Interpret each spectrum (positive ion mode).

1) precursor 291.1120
strong (>30%): 245.107 [C17H13N2+ (loss of CH2O2)] 129.091 291.112 [C18H15N2O2+ precursor]
medium (5-30%): 83.086 111.080 145.086 273.102 [C18H13N2O+ (loss of H2O)] 246.110 153.127 71.049 [C4H7O+] 69.070 232.100 130.094 218.096 [C16H12N+ (loss of C2H3NO2)]
weak (<5%): 55.055 [C4H7+] 95.086 81.070 [C6H9+] 184.207
-> Ion formula probably C18H15N2O2+. Confidence 0.65. RT 4.8 min.

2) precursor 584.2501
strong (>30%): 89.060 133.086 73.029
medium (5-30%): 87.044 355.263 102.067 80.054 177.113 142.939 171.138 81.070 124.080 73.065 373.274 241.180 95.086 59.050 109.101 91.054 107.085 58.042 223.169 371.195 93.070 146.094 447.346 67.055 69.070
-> Small ions: 109.101 C8H13+, 107.085 C8H11+, 95.086 C7H11+, 93.070 C7H9+, 91.054 C7H7+, 89.060 C4H9O2+, 87.044 C4H7O2+, 81.070 C6H9+, 73.065 C4H9O+, 73.029 C3H5O2+, 69.070 C5H9+, 67.055 C5H7+, 59.050 C3H7O+. Often a marker: 89.060 (polyethylene glycol unit); isomers are possible. Tentative formulas, best first: C31H38NO10+ 0.32. RT 4.9 min.

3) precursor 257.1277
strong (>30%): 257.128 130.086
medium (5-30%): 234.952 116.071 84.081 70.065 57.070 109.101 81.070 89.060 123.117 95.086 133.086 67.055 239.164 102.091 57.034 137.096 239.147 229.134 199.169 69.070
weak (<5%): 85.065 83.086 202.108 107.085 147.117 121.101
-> Losses from the precursor: CO to 229.134. Small ions: 147.117 C11H15+, 137.096 C9H13O+, 123.117 C9H15+, 121.101 C9H13+, 116.071 C5H10NO2+, 109.101 C8H13+, 107.085 C8H11+, 102.091 C5H12NO+, 95.086 C7H11+, 89.060 C4H9O2+, 85.065 C5H9O+, 84.081 C5H10N+, 83.086 C6H11+, 81.070 C6H9+, 70.065 C4H8N+, 69.070 C5H9+, 67.055 C5H7+, 57.070 C4H9+, 57.034 C3H5O+. Often a marker: 89.060 (polyethylene glycol unit), 84.081 (lysine or pipecolate immonium), 70.065 (proline immonium); isomers are possible. RT 4.9 min.

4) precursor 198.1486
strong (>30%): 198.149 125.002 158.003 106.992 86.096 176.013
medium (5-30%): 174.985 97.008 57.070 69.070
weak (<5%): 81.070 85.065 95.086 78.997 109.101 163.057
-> Ion formula probably C11H20NO2+. Some main peaks are unassigned, so the spectrum may be mixed. RT 4.9 min.

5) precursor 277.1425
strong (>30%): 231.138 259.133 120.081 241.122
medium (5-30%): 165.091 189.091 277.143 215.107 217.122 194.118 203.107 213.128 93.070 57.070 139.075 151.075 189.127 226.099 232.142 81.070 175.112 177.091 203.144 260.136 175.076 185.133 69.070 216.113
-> Losses from the precursor: H2O to 259.133, 2 H2O to 241.122, CH2O2 to 231.138, C2H4O2 to 217.122. Small ions: 120.081 C8H10N+, 93.070 C7H9+, 81.070 C6H9+, 69.070 C5H9+, 57.070 C4H9+. Often a marker: 120.081 (phenylalanine immonium); isomers are possible. RT 5.0 min.

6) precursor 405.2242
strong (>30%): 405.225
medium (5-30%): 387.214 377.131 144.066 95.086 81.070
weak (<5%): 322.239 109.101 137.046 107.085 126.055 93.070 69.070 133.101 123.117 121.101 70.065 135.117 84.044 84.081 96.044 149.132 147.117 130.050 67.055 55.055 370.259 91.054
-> Losses from the precursor: H2O to 387.214. Small ions: 149.132 C11H17+, 147.117 C11H15+, 144.066 C6H10NO3+, 135.117 C10H15+, 130.050 C5H8NO3+, 126.055 C6H8NO2+, 123.117 C9H15+, 121.101 C9H13+, 109.101 C8H13+, 107.085 C8H11+, 96.044 C5H6NO+, 95.086 C7H11+, 93.070 C7H9+, 91.054 C7H7+, 84.081 C5H10N+, 84.044 C4H6NO+, 81.070 C6H9+, 70.065 C4H8N+, 69.070 C5H9+, 67.055 C5H7+, 55.055 C4H7+. Often a marker: 91.054 (benzyl or tropylium), 84.081 (lysine or pipecolate immonium), 84.044 (glutamate or glutamine fragment); isomers are possible. RT 5.0 min.

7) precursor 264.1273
strong (>30%): 208.065 [C8H10N5S+ (loss of C4H8)] 196.065 [C7H10N5S+ (loss of C5H8)] 180.048 100.021 [C4H6NS+]
medium (5-30%): 121.065 264.127 [C12H18N5S+ precursor] 137.006 146.009 138.091 69.070 [C5H9+] 112.021 [C5H6NS+] 86.006 [C3H4NS+]
weak (<5%): 218.191 190.032 99.014 209.068 179.039 231.114
-> Likely formula C12H17N5S ([M+H]+, ion C12H18N5S+). Confidence 0.79. RT 5.0 min.
Ranked candidates for C12H17N5S [M+H]+: CSc1nc(NCC=C(C)C)c2ncn(C)c2n1 0.15; CSc1nc(NCC=C(C)C)c2n[nH]c(C)c2n1 0.10; CSc1nc(NCC=C(C)C)c2c(ncn2C)n1 0.07; something else 0.68

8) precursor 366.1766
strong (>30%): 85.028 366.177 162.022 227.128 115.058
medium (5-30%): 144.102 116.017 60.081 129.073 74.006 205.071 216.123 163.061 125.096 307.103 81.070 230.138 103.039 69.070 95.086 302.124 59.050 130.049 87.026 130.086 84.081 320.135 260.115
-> Losses from the precursor: C3H9N to 307.103. Tentative formulas, best first: C16H32NO4S2+ 0.76. Top candidate: [M+H]+ of C16H31NO4S2. Assuming C16H32NO4S2+: main product ions: 320.135 C14H26NO3S2+, 307.103 C13H23O4S2+, 302.124 C14H24NO2S2+, 260.115 C12H22NOS2+, 230.138 C11H20NO4+, 227.128 C12H19O4+, 216.123 C10H18NO4+, 205.071 C9H17OS2+, 163.061 C7H15S2+, 162.022 C5H8NO3S+, 144.102 C7H14NO2+, 130.086 C6H12NO2+, 130.049 C5H8NO3+, 129.073 C7H13S+, 125.096 C8H13O+, 116.017 C4H6NOS+, 115.058 C6H11S+, 103.039 C4H7O3+, 95.086 C7H11+, 87.026 C4H7S+, 85.028 C4H5O2+, 84.081 C5H10N+, 81.070 C6H9+, 74.006 C2H4NS+, 69.070 C5H9+, 60.081 C3H10N+, 59.050 C3H7O+. RT 5.0 min.

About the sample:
Organism: Homo sapiens
MS platform: Q Exactive
Study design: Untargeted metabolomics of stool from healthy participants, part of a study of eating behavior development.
Material: stool
Method: C18 RP-UHPLC, Q Exactive, positive mode
Extract: ethanol-water (9:1)
Clinical group: healthy
Study: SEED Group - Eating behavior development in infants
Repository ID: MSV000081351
